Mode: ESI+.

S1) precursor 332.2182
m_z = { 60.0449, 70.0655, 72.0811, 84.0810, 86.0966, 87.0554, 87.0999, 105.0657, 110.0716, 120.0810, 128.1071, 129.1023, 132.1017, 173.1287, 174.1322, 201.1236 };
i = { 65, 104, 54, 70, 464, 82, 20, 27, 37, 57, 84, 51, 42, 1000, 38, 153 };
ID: [M+H]+ of C15H29N3O5; a weak lead is Ser-Ile-Leu, CCC(C)C(NC(=O)C(N)CO)C(=O)NC(CC(C)C)C(=O)O or something close to it. Class: Carboxylic acids and derivatives. Observed at 2.6 min.
Peak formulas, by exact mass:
60.0449 = C2H6NO+
70.0655 = C4H8N+
72.0811 = C4H10N+
84.0810 = C5H10N+
86.0966 = C5H12N+
87.0554 = C3H7N2O+
120.0810 = C8H10N+
128.1071 = C7H14NO+
132.1017 = C6H14NO2+
173.1287 = C8H17N2O2+
201.1236 = C9H17N2O3+
Possible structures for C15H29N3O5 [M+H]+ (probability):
Ser-Ile-Ile, CCC(C)C(NC(=O)C(NC(=O)C(N)CO)C(C)CC)C(=O)O 0.16
Ser-Ile-Leu, CCC(C)C(NC(=O)C(N)CO)C(=O)NC(CC(C)C)C(=O)O 0.10
Ser-Leu-Leu, CC(C)CC(NC(=O)C(CC(C)C)NC(=O)C(N)CO)C(=O)O 0.04
Ser-Leu-Ile, CCC(C)C(NC(=O)C(CC(C)C)NC(=O)C(N)CO)C(=O)O 0.04
not listed 0.66

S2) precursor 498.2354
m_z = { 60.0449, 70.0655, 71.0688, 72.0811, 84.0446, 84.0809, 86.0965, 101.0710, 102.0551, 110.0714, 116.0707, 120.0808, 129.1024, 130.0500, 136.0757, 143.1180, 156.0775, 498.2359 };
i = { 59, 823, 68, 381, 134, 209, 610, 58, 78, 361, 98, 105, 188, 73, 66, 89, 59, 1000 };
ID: Ion formula probably C28H33N3NaO4+. Another ion of the same compound would help confirm this. Observed at 2.6 min.
Peak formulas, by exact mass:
60.0449 = C2H6NO+
70.0655 = C4H8N+
72.0811 = C4H10N+
84.0446 = C4H6NO+
84.0809 = C5H10N+
86.0965 = C5H12N+
101.0710 = C4H9N2O+
102.0551 = C4H8NO2+
110.0714 = C5H8N3+
116.0707 = C5H10NO2+
120.0808 = C8H10N+
130.0500 = C5H8NO3+
136.0757 = C8H10NO+
143.1180 = C7H15N2O+
156.0775 = C6H10N3O2+
498.2359 = precursor

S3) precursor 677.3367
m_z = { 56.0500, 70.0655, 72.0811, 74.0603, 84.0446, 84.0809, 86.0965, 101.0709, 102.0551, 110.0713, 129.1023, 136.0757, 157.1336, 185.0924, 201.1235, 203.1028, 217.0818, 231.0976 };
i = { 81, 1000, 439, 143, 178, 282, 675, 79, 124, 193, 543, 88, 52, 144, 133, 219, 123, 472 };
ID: Small ions: 157.1336 C8H17N2O+, 110.0713 C5H8N3+, 102.0551 C4H8NO2+, 101.0709 C4H9N2O+, 86.0965 C5H12N+, 84.0809 C5H10N+, 84.0446 C4H6NO+, 74.0603 C3H8NO+, 72.0811 C4H10N+, 70.0655 C4H8N+, 56.0500 C3H6N+. Observed at 2.6 min.

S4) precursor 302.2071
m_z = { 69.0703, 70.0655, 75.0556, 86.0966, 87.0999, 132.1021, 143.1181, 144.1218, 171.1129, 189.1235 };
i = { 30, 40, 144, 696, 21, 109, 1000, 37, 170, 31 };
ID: [M+H]+ of C14H27N3O4; a weak lead is Gly-Leu-Ile, CCC(C)C(NC(=O)C(CC(C)C)NC(=O)CN)C(=O)O or something close to it. Observed at 2.6 min.
Peak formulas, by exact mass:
70.0655 = C4H8N+
75.0556 = C2H7N2O+
86.0966 = C5H12N+
132.1021 = C6H14NO2+
143.1181 = C7H15N2O+
171.1129 = C8H15N2O2+
Possible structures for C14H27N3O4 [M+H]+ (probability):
Gly-Ile-Ile, CCC(C)C(NC(=O)C(NC(=O)CN)C(C)CC)C(=O)O 0.17
Gly-Leu-Ile, CCC(C)C(NC(=O)C(CC(C)C)NC(=O)CN)C(=O)O 0.05
Gly-Ile-Leu, CCC(C)C(NC(=O)CN)C(=O)NC(CC(C)C)C(=O)O 0.04
not listed 0.74

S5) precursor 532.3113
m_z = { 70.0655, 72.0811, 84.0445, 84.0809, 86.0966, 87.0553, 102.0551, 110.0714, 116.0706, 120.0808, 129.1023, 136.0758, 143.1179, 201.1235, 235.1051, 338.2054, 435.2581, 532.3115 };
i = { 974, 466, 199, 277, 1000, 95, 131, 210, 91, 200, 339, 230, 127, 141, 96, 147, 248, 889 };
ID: C25H43N5NaO6+; most likely C25H43N5O6 as [M+Na]+. No structure assigned. Observed at 2.6 min.
Peak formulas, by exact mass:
70.0655 = C4H8N+
72.0811 = C4H10N+
84.0445 = C4H6NO+
84.0809 = C5H10N+
86.0966 = C5H12N+
87.0553 = C3H7N2O+
102.0551 = C4H8NO2+
110.0714 = C5H8N3+
116.0706 = C5H10NO2+
120.0808 = C8H10N+
136.0758 = C8H10NO+
143.1179 = C7H15N2O+
201.1235 = C9H17N2O3+
435.2581 = C20H36N4NaO5+ (loss of C5H7NO)
532.3115 = precursor

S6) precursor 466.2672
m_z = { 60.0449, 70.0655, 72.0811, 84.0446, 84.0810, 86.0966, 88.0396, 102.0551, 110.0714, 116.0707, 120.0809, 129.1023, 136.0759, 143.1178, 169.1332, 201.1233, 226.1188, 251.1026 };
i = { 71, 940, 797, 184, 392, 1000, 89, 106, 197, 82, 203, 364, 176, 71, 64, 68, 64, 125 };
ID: Small ions: 136.0759 C8H10NO+, 120.0809 C8H10N+, 116.0707 C5H10NO2+, 110.0714 C5H8N3+, 102.0551 C4H8NO2+, 88.0396 C3H6NO2+, 86.0966 C5H12N+, 84.0810 C5H10N+, 84.0446 C4H6NO+, 72.0811 C4H10N+, 70.0655 C4H8N+, 60.0449 C2H6NO+. Observed at 2.7 min.

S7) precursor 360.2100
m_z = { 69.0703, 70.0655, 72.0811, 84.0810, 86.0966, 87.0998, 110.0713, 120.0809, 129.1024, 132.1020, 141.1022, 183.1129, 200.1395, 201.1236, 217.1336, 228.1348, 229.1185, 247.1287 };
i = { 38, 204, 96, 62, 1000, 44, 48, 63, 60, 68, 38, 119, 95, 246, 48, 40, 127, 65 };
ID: Small ions: 132.1020 C6H14NO2+, 120.0809 C8H10N+, 86.0966 C5H12N+, 84.0810 C5H10N+, 72.0811 C4H10N+, 70.0655 C4H8N+. Observed at 2.7 min.

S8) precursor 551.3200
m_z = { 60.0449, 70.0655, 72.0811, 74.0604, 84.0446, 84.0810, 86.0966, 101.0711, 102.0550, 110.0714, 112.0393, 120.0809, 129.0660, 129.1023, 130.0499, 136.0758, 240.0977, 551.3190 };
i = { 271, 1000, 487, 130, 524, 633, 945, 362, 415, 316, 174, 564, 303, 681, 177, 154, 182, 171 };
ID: Ion formula probably C26H43N6O7+. This scan alone may not settle the call. Observed at 2.7 min.
Peak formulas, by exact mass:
60.0449 = C2H6NO+
70.0655 = C4H8N+
72.0811 = C4H10N+
74.0604 = C3H8NO+
84.0446 = C4H6NO+
84.0810 = C5H10N+
86.0966 = C5H12N+
101.0711 = C4H9N2O+
102.0550 = C4H8NO2+
110.0714 = C5H8N3+
112.0393 = C5H6NO2+
120.0809 = C8H10N+
129.0660 = C5H9N2O2+
130.0499 = C5H8NO3+
136.0758 = C8H10NO+
240.0977 = C10H14N3O4+
551.3190 = precursor

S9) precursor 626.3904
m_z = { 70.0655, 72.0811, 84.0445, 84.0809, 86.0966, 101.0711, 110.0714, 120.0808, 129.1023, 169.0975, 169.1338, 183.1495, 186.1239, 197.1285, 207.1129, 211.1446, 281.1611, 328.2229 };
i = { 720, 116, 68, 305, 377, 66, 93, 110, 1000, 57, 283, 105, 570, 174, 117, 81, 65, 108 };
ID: C29H52N7O8+; most likely C29H51N7O8 as [M+H]+. No structure assigned. Observed at 2.7 min.
Peak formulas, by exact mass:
70.0655 = C4H8N+
72.0811 = C4H10N+
84.0445 = C4H6NO+
84.0809 = C5H10N+
86.0966 = C5H12N+
101.0711 = C4H9N2O+
110.0714 = C5H8N3+
120.0808 = C8H10N+
169.0975 = C8H13N2O2+
169.1338 = C9H17N2O+
183.1495 = C10H19N2O+
186.1239 = C8H16N3O2+
197.1285 = C10H17N2O2+
207.1129 = C11H15N2O2+
211.1446 = C11H19N2O2+
328.2229 = C16H30N3O4+

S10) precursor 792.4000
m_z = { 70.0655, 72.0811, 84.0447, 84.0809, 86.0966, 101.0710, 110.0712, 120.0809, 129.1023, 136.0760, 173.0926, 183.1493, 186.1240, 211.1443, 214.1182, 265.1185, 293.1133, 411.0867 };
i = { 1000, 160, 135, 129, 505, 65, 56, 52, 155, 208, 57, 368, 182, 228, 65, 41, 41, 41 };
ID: Ion formula probably C36H55N8O12+. The selected precursor is its M+1 isotope peak. Observed at 2.7 min.

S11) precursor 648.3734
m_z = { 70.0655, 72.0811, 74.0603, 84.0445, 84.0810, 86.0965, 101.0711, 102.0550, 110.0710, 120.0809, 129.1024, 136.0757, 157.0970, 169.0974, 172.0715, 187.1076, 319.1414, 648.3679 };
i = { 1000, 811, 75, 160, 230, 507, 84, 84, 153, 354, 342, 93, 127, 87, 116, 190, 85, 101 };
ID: Small ions: 172.0715 C6H10N3O3+, 169.0974 C8H13N2O2+, 120.0809 C8H10N+, 110.0710 C5H8N3+, 102.0550 C4H8NO2+, 101.0711 C4H9N2O+, 86.0965 C5H12N+, 84.0810 C5H10N+, 84.0445 C4H6NO+, 74.0603 C3H8NO+, 72.0811 C4H10N+, 70.0655 C4H8N+. Observed at 2.7 min.

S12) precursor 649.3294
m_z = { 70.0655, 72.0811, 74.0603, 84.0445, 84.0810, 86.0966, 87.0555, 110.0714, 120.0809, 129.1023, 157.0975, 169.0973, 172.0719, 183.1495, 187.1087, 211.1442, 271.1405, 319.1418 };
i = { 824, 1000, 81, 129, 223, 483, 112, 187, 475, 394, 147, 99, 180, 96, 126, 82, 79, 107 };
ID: Ion formula probably C29H45N8O9+. Observed at 2.7 min.
Peak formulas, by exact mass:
70.0655 = C4H8N+
72.0811 = C4H10N+
74.0603 = C3H8NO+
84.0445 = C4H6NO+
84.0810 = C5H10N+
86.0966 = C5H12N+
87.0555 = C3H7N2O+
110.0714 = C5H8N3+
120.0809 = C8H10N+
157.0975 = C7H13N2O2+
169.0973 = C8H13N2O2+
172.0719 = C6H10N3O3+
183.1495 = C10H19N2O+
187.1087 = C8H15N2O3+
211.1442 = C11H19N2O2+
271.1405 = C11H19N4O4+

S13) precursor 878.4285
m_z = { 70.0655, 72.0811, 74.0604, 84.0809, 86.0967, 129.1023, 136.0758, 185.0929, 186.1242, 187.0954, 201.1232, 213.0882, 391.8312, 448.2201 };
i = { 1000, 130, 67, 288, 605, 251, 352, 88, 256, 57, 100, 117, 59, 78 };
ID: Ion formula probably C39H60N9O14+. This scan alone may not settle the call. Observed at 2.7 min.
Peak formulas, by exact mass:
70.0655 = C4H8N+
72.0811 = C4H10N+
74.0604 = C3H8NO+
84.0809 = C5H10N+
86.0967 = C5H12N+
136.0758 = C8H10NO+
185.0929 = C8H13N2O3+
186.1242 = C8H16N3O2+
201.1232 = C9H17N2O3+

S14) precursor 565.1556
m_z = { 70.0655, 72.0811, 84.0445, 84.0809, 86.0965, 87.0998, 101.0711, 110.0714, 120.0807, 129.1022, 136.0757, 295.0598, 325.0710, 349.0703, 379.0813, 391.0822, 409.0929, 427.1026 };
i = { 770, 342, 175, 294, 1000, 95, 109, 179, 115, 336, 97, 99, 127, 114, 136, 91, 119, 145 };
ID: Small ions: 136.0757 C8H10NO+, 120.0807 C8H10N+, 110.0714 C5H8N3+, 101.0711 C4H9N2O+, 86.0965 C5H12N+, 84.0809 C5H10N+, 84.0445 C4H6NO+, 72.0811 C4H10N+, 70.0655 C4H8N+. Observed at 2.7 min.

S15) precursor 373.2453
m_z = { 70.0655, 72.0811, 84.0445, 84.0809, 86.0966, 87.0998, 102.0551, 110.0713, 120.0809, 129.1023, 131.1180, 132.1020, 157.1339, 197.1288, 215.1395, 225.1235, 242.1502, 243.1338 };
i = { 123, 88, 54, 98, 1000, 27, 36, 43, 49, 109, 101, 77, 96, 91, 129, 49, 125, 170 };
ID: [M+H]+ of C17H32N4O5; a weak lead is Gln-Leu-Ile, CCC(C)C(NC(=O)C(CC(C)C)NC(=O)C(N)CCC(N)=O)C(=O)O or something close to it. Class: Carboxylic acids and derivatives. Observed at 2.8 min.
Peak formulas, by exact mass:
70.0655 = C4H8N+
72.0811 = C4H10N+
84.0445 = C4H6NO+
84.0809 = C5H10N+
86.0966 = C5H12N+
110.0713 = C5H8N3+
120.0809 = C8H10N+
131.1180 = C6H15N2O+
132.1020 = C6H14NO2+
157.1339 = C8H17N2O+
197.1288 = C10H17N2O2+
215.1395 = C10H19N2O3+
225.1235 = C11H17N2O3+
242.1502 = C11H20N3O3+
243.1338 = C11H19N2O4+

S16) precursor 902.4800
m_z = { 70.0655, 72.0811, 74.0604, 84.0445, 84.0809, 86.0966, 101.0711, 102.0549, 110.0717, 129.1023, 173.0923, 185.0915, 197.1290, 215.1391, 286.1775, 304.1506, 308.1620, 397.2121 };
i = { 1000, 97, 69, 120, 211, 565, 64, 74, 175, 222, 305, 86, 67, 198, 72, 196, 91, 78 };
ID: Small ions: 173.0923 C7H13N2O3+, 102.0549 C4H8NO2+, 101.0711 C4H9N2O+, 86.0966 C5H12N+, 84.0809 C5H10N+, 84.0445 C4H6NO+, 74.0604 C3H8NO+, 72.0811 C4H10N+, 70.0655 C4H8N+. Observed at 2.8 min.

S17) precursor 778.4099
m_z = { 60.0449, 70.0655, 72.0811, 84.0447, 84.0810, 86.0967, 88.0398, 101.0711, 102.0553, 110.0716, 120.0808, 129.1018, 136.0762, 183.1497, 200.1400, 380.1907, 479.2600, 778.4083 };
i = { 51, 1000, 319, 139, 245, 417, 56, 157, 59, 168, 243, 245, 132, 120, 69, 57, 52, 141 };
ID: Ion formula probably C35H56N9O11+. Another ion of the same compound would help confirm this. Observed at 2.8 min.
Peak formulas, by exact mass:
60.0449 = C2H6NO+
70.0655 = C4H8N+
72.0811 = C4H10N+
84.0447 = C4H6NO+
84.0810 = C5H10N+
86.0967 = C5H12N+
88.0398 = C3H6NO2+
101.0711 = C4H9N2O+
102.0553 = C4H8NO2+
110.0716 = C5H8N3+
120.0808 = C8H10N+
136.0762 = C8H10NO+
183.1497 = C10H19N2O+
200.1400 = C9H18N3O2+
778.4083 = precursor

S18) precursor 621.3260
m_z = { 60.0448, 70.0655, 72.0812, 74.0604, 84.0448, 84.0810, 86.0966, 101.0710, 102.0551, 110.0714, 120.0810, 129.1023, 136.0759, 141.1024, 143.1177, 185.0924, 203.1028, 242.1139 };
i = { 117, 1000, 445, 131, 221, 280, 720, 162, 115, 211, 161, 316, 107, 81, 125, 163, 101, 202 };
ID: C26H49N6O9S+; most likely C26H48N6O9S as [M+H]+. No structure assigned. Class: Carboxylic acids and derivatives. This scan alone may not settle the call. Observed at 2.8 min.
Peak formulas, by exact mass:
60.0448 = C2H6NO+
70.0655 = C4H8N+
72.0812 = C4H10N+
74.0604 = C3H8NO+
84.0448 = C4H6NO+
84.0810 = C5H10N+
86.0966 = C5H12N+
101.0710 = C4H9N2O+
102.0551 = C4H8NO2+
110.0714 = C5H8N3+
120.0810 = C8H10N+
136.0759 = C8H10NO+
141.1024 = C7H13N2O+
143.1177 = C7H15N2O+
185.0924 = C8H13N2O3+
203.1028 = C8H15N2O4+
242.1139 = C10H16N3O4+

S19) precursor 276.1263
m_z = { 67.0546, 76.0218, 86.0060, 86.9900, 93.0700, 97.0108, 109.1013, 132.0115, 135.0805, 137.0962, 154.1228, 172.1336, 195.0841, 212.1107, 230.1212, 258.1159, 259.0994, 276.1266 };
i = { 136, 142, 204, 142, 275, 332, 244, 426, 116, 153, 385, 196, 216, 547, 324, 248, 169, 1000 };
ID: Tentatively 2-(7-carboxyheptyl)-1,3-thiazolidine-4-carboxylic acid, O=C(O)CCCCCCCC1NC(C(=O)O)CS1 (C12H21NO4S, [M+H]+). Class: Carboxylic acids and derivatives. Observed at 2.8 min.
Peak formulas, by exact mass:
67.0546 = C5H7+
76.0218 = C2H6NS+
86.0060 = C3H4NS+
86.9900 = C3H3OS+
93.0700 = C7H9+
97.0108 = C5H5S+
109.1013 = C8H13+
132.0115 = C4H6NO2S+
135.0805 = C9H11O+
137.0962 = C9H13O+
154.1228 = C9H16NO+
172.1336 = C9H18NO2+
195.0841 = C11H15OS+ (loss of CH7NO3)
212.1107 = C11H18NOS+ (loss of CH2O2 + H2O)
230.1212 = C11H20NO2S+ (loss of CH2O2)
258.1159 = C12H20NO3S+ (loss of H2O)
259.0994 = C12H19O4S+ (loss of NH3)
276.1266 = precursor
Possible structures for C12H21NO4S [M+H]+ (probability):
2-(7-carboxyheptyl)-1,3-thiazolidine-4-carboxylic acid, O=C(O)CCCCCCCC1NC(C(=O)O)CS1 0.68
not listed 0.32

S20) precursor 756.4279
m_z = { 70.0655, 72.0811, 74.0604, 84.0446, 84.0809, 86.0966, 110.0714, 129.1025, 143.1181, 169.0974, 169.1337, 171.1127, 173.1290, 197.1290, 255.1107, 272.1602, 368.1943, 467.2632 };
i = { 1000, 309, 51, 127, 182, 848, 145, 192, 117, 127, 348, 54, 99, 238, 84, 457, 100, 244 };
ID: Small ions: 173.1290 C8H17N2O2+, 169.1337 C9H17N2O+, 169.0974 C8H13N2O2+, 143.1181 C7H15N2O+, 110.0714 C5H8N3+, 86.0966 C5H12N+, 84.0809 C5H10N+, 84.0446 C4H6NO+, 74.0604 C3H8NO+, 72.0811 C4H10N+, 70.0655 C4H8N+. Tentative formulas, best first: C37H62N3O13+ (100% of fragment height). Observed at 2.8 min.

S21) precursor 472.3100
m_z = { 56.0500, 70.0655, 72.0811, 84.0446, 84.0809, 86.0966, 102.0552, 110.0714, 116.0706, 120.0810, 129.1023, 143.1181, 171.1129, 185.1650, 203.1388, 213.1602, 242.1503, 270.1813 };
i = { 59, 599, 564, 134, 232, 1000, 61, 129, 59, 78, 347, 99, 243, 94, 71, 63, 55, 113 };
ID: Small ions: 143.1181 C7H15N2O+, 120.0810 C8H10N+, 116.0706 C5H10NO2+, 110.0714 C5H8N3+, 102.0552 C4H8NO2+, 86.0966 C5H12N+, 84.0809 C5H10N+, 84.0446 C4H6NO+, 72.0811 C4H10N+, 70.0655 C4H8N+, 56.0500 C3H6N+. Observed at 2.8 min.

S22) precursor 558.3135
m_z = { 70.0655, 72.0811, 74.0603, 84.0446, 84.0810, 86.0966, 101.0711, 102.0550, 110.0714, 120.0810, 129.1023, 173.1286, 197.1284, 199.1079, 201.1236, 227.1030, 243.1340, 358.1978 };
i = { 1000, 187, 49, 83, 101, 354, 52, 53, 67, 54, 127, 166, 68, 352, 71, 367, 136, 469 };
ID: C25H44N5O9+; most likely C25H43N5O9 as [M+H]+. No structure assigned. Observed at 2.8 min.
Peak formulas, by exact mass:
70.0655 = C4H8N+
72.0811 = C4H10N+
74.0603 = C3H8NO+
84.0446 = C4H6NO+
84.0810 = C5H10N+
86.0966 = C5H12N+
101.0711 = C4H9N2O+
102.0550 = C4H8NO2+
110.0714 = C5H8N3+
120.0810 = C8H10N+
173.1286 = C8H17N2O2+
197.1284 = C10H17N2O2+
199.1079 = C9H15N2O3+
201.1236 = C9H17N2O3+
227.1030 = C10H15N2O4+
243.1340 = C11H19N2O4+
358.1978 = C16H28N3O6+

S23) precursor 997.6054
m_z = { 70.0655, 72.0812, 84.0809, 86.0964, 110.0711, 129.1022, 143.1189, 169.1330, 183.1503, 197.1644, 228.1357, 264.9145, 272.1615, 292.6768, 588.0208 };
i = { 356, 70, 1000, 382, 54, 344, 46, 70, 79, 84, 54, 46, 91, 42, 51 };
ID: Ion formula probably C45H81N12O13+. Observed at 2.9 min.
Peak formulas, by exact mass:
70.0655 = C4H8N+
72.0812 = C4H10N+
84.0809 = C5H10N+
86.0964 = C5H12N+
110.0711 = C5H8N3+
143.1189 = C7H15N2O+
169.1330 = C9H17N2O+
183.1503 = C10H19N2O+
197.1644 = C11H21N2O+

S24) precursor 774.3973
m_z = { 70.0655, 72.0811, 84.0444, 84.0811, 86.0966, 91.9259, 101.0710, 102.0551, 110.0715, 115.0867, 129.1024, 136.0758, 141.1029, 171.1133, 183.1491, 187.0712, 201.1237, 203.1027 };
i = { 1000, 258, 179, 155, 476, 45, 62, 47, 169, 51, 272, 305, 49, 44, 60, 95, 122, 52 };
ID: Small ions: 136.0758 C8H10NO+, 115.0867 C5H11N2O+, 110.0715 C5H8N3+, 101.0710 C4H9N2O+, 86.0966 C5H12N+, 84.0811 C5H10N+, 84.0444 C4H6NO+, 72.0811 C4H10N+, 70.0655 C4H8N+. Observed at 2.9 min.

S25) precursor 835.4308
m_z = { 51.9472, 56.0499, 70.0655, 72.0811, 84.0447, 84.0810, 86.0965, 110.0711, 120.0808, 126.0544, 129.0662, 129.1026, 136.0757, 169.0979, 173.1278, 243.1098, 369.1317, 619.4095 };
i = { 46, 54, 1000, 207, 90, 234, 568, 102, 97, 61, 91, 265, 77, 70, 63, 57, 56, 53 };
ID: C40H60N8NaO10+; most likely C20H30N4O5 as [2M+Na]+. No structure assigned. Another ion of the same compound would help confirm this. Observed at 2.9 min.
Peak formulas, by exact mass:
56.0499 = C3H6N+
70.0655 = C4H8N+
72.0811 = C4H10N+
84.0447 = C4H6NO+
84.0810 = C5H10N+
86.0965 = C5H12N+
110.0711 = C5H8N3+
120.0808 = C8H10N+
126.0544 = C6H8NO2+
129.0662 = C5H9N2O2+
136.0757 = C8H10NO+
169.0979 = C8H13N2O2+
173.1278 = C8H17N2O2+

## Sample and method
Organism: Mus musculus
Instrument: Q Exactive
Study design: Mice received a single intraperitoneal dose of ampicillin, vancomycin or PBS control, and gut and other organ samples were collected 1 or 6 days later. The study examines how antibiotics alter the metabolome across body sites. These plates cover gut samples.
Run details: method: reverse phase C18, positive ESI, Q Exactive; material: jejunum; extract: methanol-water (1:1)
Dataset: ABX 3D Mouse Plates 1-16
